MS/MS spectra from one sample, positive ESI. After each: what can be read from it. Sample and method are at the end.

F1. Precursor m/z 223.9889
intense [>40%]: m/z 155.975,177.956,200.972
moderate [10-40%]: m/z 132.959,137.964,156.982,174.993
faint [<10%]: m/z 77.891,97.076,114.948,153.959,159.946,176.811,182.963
Reads as inorganic or metal-containing ion. Eluted at 418 s.

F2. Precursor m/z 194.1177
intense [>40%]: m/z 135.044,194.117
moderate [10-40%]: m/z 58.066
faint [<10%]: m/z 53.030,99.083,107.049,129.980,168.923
Tentatively (4-carboxyphenyl)methyl-trimethylazanium, C[N+](C)(C)Cc1ccc(C(=O)O)cc1 (C11H16NO2, [M]+). Eluted at 442 s.
Possible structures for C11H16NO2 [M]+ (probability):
(4-carboxyphenyl)methyl-trimethylazanium, C[N+](C)(C)Cc1ccc(C(=O)O)cc1: 0.58
(3-carboxyphenyl)methyl-trimethylazanium, C[N+](C)(C)Cc1cccc(C(=O)O)c1: 0.06
not listed: 0.36
Peak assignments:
194.117 precursor
135.044 C8H7O2+
107.049 C7H7O+
58.066 C3H8N+

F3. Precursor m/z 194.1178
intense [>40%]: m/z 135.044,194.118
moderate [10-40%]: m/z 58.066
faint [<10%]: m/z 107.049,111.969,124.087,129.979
Tentatively (4-carboxyphenyl)methyl-trimethylazanium, C[N+](C)(C)Cc1ccc(C(=O)O)cc1 (C11H16NO2, [M]+). Eluted at 432 s.
Possible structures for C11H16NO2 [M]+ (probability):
(4-carboxyphenyl)methyl-trimethylazanium, C[N+](C)(C)Cc1ccc(C(=O)O)cc1: 0.58
(3-carboxyphenyl)methyl-trimethylazanium, C[N+](C)(C)Cc1cccc(C(=O)O)c1: 0.06
not listed: 0.36
Peak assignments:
194.118 precursor
135.044 C8H7O2+
107.049 C7H7O+
58.066 C3H8N+

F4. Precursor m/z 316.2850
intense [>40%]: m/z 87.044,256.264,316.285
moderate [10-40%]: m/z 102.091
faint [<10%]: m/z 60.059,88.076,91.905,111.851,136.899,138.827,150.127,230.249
Likely formula C18H37NO3 ([M+H]+, ion C18H38NO3+). Eluted at 447 s.
Possible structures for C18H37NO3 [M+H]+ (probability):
2-[dodecyl(2-hydroxyethyl)amino]ethyl acetate, CCCCCCCCCCCCN(CCO)CCOC(C)=O: 0.51
not listed: 0.49
Peak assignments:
316.285 precursor
256.264 C16H34NO+
150.127 C10H16N+
102.091 C5H12NO+
88.076 C4H10NO+
87.044 C4H7O2+

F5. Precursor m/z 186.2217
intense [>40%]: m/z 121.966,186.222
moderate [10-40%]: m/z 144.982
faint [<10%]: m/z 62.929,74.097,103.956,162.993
Tentative composition C12H28N+. Much of the strong signal is not assigned to this ion. Eluted at 523 s.

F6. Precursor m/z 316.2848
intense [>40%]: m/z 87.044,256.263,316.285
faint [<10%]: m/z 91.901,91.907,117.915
Likely formula C18H37NO3 ([M+H]+, ion C18H38NO3+). Eluted at 537 s.
Peak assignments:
316.285 precursor
256.263 C16H34NO+
87.044 C4H7O2+

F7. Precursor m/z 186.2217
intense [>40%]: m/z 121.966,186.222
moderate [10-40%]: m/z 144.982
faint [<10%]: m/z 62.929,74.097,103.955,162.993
Tentative composition C12H28N+. Much of the strong signal is not assigned to this ion. Eluted at 544 s.

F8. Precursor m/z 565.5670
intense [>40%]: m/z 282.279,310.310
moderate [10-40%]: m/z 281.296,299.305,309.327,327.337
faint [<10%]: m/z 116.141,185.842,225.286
Likely N-[2-(hexadecanoylamino)ethyl]octadecanamide, CCCCCCCCCCCCCCCCCC(=O)NCCNC(=O)CCCCCCCCCCCCCCC or a close isomer (C36H72N2O2, [M+H]+). Likely class: Fatty Acyls. Eluted at 487 s.
Possible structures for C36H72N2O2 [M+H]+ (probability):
N-[2-(hexadecanoylamino)ethyl]octadecanamide, CCCCCCCCCCCCCCCCCC(=O)NCCNC(=O)CCCCCCCCCCCCCCC: 0.73
not listed: 0.27
Peak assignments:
327.337 C20H43N2O+
310.310 C20H40NO+
309.327 C20H41N2+
299.305 C18H39N2O+
282.279 C18H36NO+
281.296 C18H37N2+

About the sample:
Mass spectrometer: Q Exactive
Treatment: Cephalexin
Method: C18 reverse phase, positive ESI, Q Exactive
Material: drug tablet or capsule
Drug class: beta-lactam
Extract: methanol-water (1:1)
Study: Dark Web Drugs - Positive and Negative Mode ESI - Untargeted Metabolomics
Repository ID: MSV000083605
